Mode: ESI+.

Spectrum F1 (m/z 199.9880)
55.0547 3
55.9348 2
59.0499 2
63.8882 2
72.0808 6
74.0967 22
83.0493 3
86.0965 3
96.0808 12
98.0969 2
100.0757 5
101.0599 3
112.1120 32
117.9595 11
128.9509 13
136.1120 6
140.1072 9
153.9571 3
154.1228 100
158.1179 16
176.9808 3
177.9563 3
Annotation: Reads as inorganic or metal-containing ion. A better scan would help confirm this. RT = 3.4 min

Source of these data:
Source: Mus musculus
MS platform: Q Exactive
Sample: method: C18 reverse phase, positive ESI, Q Exactive; sex: female; extract: methanol-water (1:1); material: kidney
Study: ABX 3D Mouse Plates 17-21
Keywords: Antibiotics, mouse models
Accession: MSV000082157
